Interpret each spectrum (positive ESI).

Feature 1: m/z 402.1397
57.070|9 = C4H9+, 74.097|100, 75.100|3, 217.085|4, 219.976|11, 229.085|4, 257.078|4, 303.085|4, 321.096|6, 367.100|4
Ion formula probably C17H24NO10+. Another ion of the same compound would help confirm this. (p = 0.77). Elutes at 2.6 min.

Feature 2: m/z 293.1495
131.085|13 = C10H11+, 159.080|19 = C11H11O+, 173.096|15 = C12H13O+, 187.074|12, 201.090|19, 229.086|12 = C14H13O3+ loss of CH8N2O, 247.098|15 = C14H15O4+ loss of CH6N2, 275.100|16, 275.138|24, 293.150|100 = precursor
Ion formula probably C15H21N2O4+. (p = 0.79). Elutes at 2.6 min.

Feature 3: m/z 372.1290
57.071|9 = C4H9+, 74.097|100, 89.060|4 = C4H9O2+, 103.039|24 = C4H7O3+, 147.065|4 = C6H11O4+, 218.051|12 = C4H12NO9+, 248.091|4, 291.084|5, 303.336|4, 309.096|4
Ion formula probably C16H22NO9+. This scan alone may not settle the call. (p = 0.89). Elutes at 2.7 min.

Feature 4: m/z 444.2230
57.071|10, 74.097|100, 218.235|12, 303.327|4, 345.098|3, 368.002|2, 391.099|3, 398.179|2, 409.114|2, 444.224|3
Fragments with one fitting formula: 74.097 C4H12N+. Candidate ion formulas, none certain: C21H34NO9+ (score 0.10, explains 29%). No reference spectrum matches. Elutes at 2.8 min.

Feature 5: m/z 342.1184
57.070|10 = C4H9+, 69.034|9 = C4H5O+, 74.097|100 = C4H12N+, 232.099|7, 250.106|7, 278.102|18 = C14H16NO5+ loss of CH2O2 + H2O, 296.113|10 = C14H18NO6+ loss of CH2O2, 303.334|8, 306.096|11, 324.108|18 = C15H18NO7+ loss of H2O
Ion C15H20NO8+, likely [M+H]+ of C15H19NO8; structure open. (p = 0.86). Elutes at 2.8 min.

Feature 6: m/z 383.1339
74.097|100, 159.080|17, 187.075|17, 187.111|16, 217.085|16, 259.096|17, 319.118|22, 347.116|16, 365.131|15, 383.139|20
The ion is C18H23O9+. This scan alone may not settle the call. Elutes at 2.8 min.

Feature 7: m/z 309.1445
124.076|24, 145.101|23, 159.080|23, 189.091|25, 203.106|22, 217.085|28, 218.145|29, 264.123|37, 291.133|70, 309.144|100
Precursor loses CH3NO to 264.123. Fragments with one fitting formula: 145.101 C11H13+, 124.076 C7H10NO+. No confident formula. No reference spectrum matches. Elutes at 2.8 min.

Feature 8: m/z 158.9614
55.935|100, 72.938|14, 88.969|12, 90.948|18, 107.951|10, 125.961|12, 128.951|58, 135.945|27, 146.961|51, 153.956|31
Reads as inorganic or metal-containing ion. (p = 0.80). Elutes at 2.9 min.

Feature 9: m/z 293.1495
154.050|15 = C7H8NO3+, 159.081|14 = C11H11O+, 173.096|10 = C12H13O+, 201.091|12 = C13H13O2+ loss of C2H8N2O2, 247.097|13 = C14H15O4+ loss of CH6N2, 247.143|11, 248.129|19 = C14H18NO3+ loss of CH3NO, 275.099|11, 275.137|12, 293.149|100 = precursor
Ion formula probably C15H21N2O4+. This scan alone may not settle the call. (p = 0.79). Elutes at 2.9 min.
Possible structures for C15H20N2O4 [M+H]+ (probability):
Bripiodionen, CC(C)C1OC(=C2C(=O)C(CC(N)=O)N=C2O)C=CC1C 13%
not listed 87%

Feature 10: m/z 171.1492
55.055|11 = C4H7+, 71.050|9 = C4H7O+, 72.045|87 = C3H6NO+ loss of C6H13N, 83.086|27 = C6H11+ loss of C3H8N2O, 89.071|97 = C3H9N2O+ loss of C6H10, 111.044|7, 143.086|10, 147.945|10, 156.094|11, 171.149|100 = precursor
Tentatively 3-Cyclohexyl-1,1-dimethylurea, CN(C)C(=O)NC1CCCCC1 (C9H18N2O, [M+H]+). (p = 0.53). Elutes at 2.9 min.
Possible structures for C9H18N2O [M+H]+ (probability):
3-Cyclohexyl-1,1-dimethylurea, CN(C)C(=O)NC1CCCCC1 53%
not listed 47%

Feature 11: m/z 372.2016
57.071|9 = C4H9+, 74.097|100 = C4H12N+, 101.060|5 = C5H9O2+, 163.075|5 = C10H11O2+, 205.086|5, 218.190|14 = C15H24N+, 291.085|5, 291.123|4 = C16H19O5+ loss of C2H11NO2, 303.332|4, 354.115|4
Ion formula probably C18H30NO7+. This scan alone may not settle the call. (p = 0.82). Elutes at 2.9 min.

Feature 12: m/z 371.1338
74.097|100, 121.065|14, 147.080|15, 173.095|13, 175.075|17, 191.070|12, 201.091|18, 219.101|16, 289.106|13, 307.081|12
Ion formula probably C17H23O9+. Elutes at 3.0 min.

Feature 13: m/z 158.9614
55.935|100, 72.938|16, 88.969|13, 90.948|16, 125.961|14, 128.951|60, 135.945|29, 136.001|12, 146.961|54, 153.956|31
Reads as inorganic or metal-containing ion. (p = 0.80). Elutes at 3.0 min.

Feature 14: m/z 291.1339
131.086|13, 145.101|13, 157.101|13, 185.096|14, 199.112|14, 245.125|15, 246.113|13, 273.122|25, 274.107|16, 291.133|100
Precursor loses NH3 to 274.107, CH3NO to 246.113. Fragments with one fitting formula: 145.101 C11H13+, 131.086 C10H11+. No confident formula. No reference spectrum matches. Elutes at 3.0 min.

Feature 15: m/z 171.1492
55.055|13 = C4H7+, 72.045|98 = C3H6NO+ loss of C6H13N, 83.086|29 = C6H11+ loss of C3H8N2O, 89.071|100 = C3H9N2O+ loss of C6H10, 111.044|12, 128.062|8, 143.086|13, 147.945|11, 156.093|12, 171.149|85 = precursor
Tentatively 3-Cyclohexyl-1,1-dimethylurea, CN(C)C(=O)NC1CCCCC1 (C9H18N2O, [M+H]+). (p = 0.53). Elutes at 3.1 min.
Possible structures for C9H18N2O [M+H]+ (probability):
3-Cyclohexyl-1,1-dimethylurea, CN(C)C(=O)NC1CCCCC1 53%
not listed 47%

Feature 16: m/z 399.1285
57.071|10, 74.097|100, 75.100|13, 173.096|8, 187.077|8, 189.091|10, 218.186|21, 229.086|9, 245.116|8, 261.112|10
Ion formula probably C18H23O10+. This scan alone may not settle the call. Much of the strong signal is not assigned to this ion. Elutes at 3.1 min.

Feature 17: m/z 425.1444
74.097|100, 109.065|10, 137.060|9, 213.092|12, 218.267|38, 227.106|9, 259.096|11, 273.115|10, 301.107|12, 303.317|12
Ion formula probably C20H25O10+. This scan alone may not settle the call. Much of the strong signal is not assigned to this ion. Elutes at 3.1 min.

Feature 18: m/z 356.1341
57.070|6 = C4H9+, 74.097|100 = C4H12N+, 161.060|5 = C10H9O2+, 175.075|6 = C11H11O2+, 218.054|13, 218.082|12 = C12H12NO3+, 278.103|10 = C14H16NO5+ loss of C2H6O3, 320.116|6, 338.122|14, 356.138|10 = precursor
The ion is C16H22NO8+. This scan alone may not settle the call. (p = 0.97). Elutes at 3.2 min.

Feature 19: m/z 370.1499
57.070|6 = C4H9+, 74.097|100 = C4H12N+, 163.074|4, 232.097|5 = C13H14NO3+, 245.118|5 = C15H17O3+, 262.107|5, 306.100|4, 334.129|4 = C17H20NO6+ loss of 2 H2O, 335.111|6, 352.138|4
Ion formula probably C17H24NO8+. (p = 0.81). Elutes at 3.2 min.

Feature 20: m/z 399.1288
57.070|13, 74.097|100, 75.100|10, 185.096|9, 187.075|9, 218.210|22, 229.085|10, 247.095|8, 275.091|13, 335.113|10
Ion formula probably C18H23O10+. This scan alone may not settle the call. Much of the strong signal is not assigned to this ion. Elutes at 3.2 min.

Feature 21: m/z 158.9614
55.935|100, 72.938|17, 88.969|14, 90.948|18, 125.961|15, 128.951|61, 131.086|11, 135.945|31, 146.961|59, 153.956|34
Reads as inorganic or metal-containing ion. (p = 0.80). Elutes at 3.3 min.

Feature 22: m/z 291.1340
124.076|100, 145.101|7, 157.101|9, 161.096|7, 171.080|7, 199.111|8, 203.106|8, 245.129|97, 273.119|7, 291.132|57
Precursor loses CH2O2 to 245.129. Candidate ion formulas, none certain: C15H19N2O4+ (score 0.92, explains 45%). Top candidate: [M+H]+ of C15H18N2O4. If C15H19N2O4+: fragment formulas: 245.129 C14H17N2O2+, 203.106 C13H15O2+, 171.080 C12H11O+, 161.096 C11H13O+, 157.101 C12H13+, 145.101 C11H13+, 124.076 C7H10NO+. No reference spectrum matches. Elutes at 3.4 min.

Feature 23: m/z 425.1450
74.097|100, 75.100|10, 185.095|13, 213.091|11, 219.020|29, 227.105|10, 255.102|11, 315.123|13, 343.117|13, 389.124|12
Ion formula probably C20H25O10+. This scan alone may not settle the call. Much of the strong signal is not assigned to this ion. Elutes at 3.4 min.

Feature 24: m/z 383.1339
74.097|100, 138.091|19, 187.112|18 = C13H15O+, 213.090|17, 215.106|18, 231.101|18, 273.112|20 = C16H17O4+, 301.107|17 = C17H17O5+ loss of CH6O4, 319.118|26 = C17H19O6+ loss of CH2O2 + H2O, 383.138|19 = precursor
Ion C18H23O9+, likely [M+H]+ of C18H22O9; structure open. (p = 0.90). Elutes at 3.4 min.

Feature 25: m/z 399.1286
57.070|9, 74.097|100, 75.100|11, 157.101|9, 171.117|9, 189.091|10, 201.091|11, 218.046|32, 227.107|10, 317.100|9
Ion formula probably C18H23O10+. This scan alone may not settle the call. Much of the strong signal is not assigned to this ion. Elutes at 3.4 min.

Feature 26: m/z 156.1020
58.066|11 = C3H8N+ loss of C5H6O2, 67.055|3 = C5H7+ loss of C3H7NO2, 68.058|3, 69.034|4 = C4H5O+ loss of C4H9NO, 85.102|5 = C6H13+ loss of C2HNO2, 86.061|3 = C4H8NO+ loss of C4H6O, 100.112|2 = C6H14N+ loss of C2O2, 110.097|2 = C7H12N+ loss of CH2O2, 128.107|32 = C7H14NO+ loss of CO, 156.102|100 = precursor
Ion C8H14NO2+, likely [M+H]+ of C8H13NO2; structure open. (p = 0.88). Elutes at 3.4 min.
Possible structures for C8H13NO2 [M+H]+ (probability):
3,3,4,4-tetramethylpyrrolidine-2,5-dione, CC1(C)C(=O)NC(=O)C1(C)C 12%
3-methyl-4-propan-2-ylpyrrolidine-2,5-dione, CC(C)C1C(=O)NC(=O)C1C 3%
not listed 85%

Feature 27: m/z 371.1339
74.097|100, 109.065|13 = C7H9O+, 161.096|13 = C11H13O+, 173.096|14 = C12H13O+, 189.091|17 = C12H13O2+, 201.091|15 = C13H13O2+, 205.086|13 = C12H13O3+, 219.804|27, 289.107|17 = C16H17O5+ loss of CH6O4, 307.118|12 = C16H19O6+ loss of CH2O2 + H2O
Ion formula probably C17H23O9+. (p = 0.84). Elutes at 3.5 min.

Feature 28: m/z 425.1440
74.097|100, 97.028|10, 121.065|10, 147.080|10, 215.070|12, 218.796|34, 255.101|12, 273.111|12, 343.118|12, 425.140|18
Ion formula probably C20H25O10+. This scan alone may not settle the call. Much of the strong signal is not assigned to this ion. Elutes at 3.5 min.

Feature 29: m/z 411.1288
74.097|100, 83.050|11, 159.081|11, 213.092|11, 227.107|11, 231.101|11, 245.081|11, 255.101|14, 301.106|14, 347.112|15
Ion formula probably C19H23O10+. Elutes at 3.5 min.

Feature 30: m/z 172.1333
67.055|77 = C5H7+, 81.071|8 = C6H9+ loss of C3H9NO2, 83.086|9 = C6H11+ loss of C3H7NO2, 89.940|8, 107.951|9, 109.102|100 = C8H13+ loss of CH5NO2, 130.967|13, 148.977|37, 149.941|12, 155.107|8 = C9H15O2+ loss of NH3
Ion C9H18NO2+, likely [M+NH4]+ of C9H14O2; structure open. (p = 0.89). Elutes at 3.5 min.

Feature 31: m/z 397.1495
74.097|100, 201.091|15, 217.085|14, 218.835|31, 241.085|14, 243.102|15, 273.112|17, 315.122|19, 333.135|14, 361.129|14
The ion is C19H25O9+. This scan alone may not settle the call. Elutes at 3.6 min.

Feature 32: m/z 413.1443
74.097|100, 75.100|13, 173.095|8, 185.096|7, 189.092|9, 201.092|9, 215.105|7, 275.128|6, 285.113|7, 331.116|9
The ion is C19H25O10+. This scan alone may not settle the call. Much of the strong signal is not assigned to this ion. Elutes at 3.6 min.

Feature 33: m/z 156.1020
58.066|11 = C3H8N+ loss of C5H6O2, 69.034|3 = C4H5O+ loss of C4H9NO, 85.102|5 = C6H13+ loss of C2HNO2, 86.061|3 = C4H8NO+ loss of C4H6O, 100.112|3 = C6H14N+ loss of C2O2, 110.097|2 = C7H12N+ loss of CH2O2, 111.081|2 = C7H11O+ loss of CH3NO, 124.076|6 = C7H10NO+ loss of CH4O, 128.107|33 = C7H14NO+ loss of CO, 156.102|100 = precursor
Ion C8H14NO2+, likely [M+H]+ of C8H13NO2; structure open. (p = 0.88). Elutes at 3.6 min.
Possible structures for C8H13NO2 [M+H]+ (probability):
3,3,4,4-tetramethylpyrrolidine-2,5-dione, CC1(C)C(=O)NC(=O)C1(C)C 12%
3-methyl-4-propan-2-ylpyrrolidine-2,5-dione, CC(C)C1C(=O)NC(=O)C1C 3%
not listed 85%

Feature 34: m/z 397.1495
57.071|15 = C4H9+, 74.097|100, 215.107|14 = C14H15O2+, 218.166|28, 231.102|14 = C14H15O3+, 269.118|14 = C17H17O3+, 273.112|15 = C16H17O4+, 287.127|16, 315.123|16 = C18H19O5+ loss of CH6O4, 333.136|20
Ion C19H25O9+, likely [M+H]+ of C19H24O9; structure open. (p = 0.89). Elutes at 3.7 min.

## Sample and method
Source given for the study: environmental samples
MS platform: Q Exactive
Method: LC-MS/MS positive mode, Q Exactive
Setting: CTD cast seawater
Material: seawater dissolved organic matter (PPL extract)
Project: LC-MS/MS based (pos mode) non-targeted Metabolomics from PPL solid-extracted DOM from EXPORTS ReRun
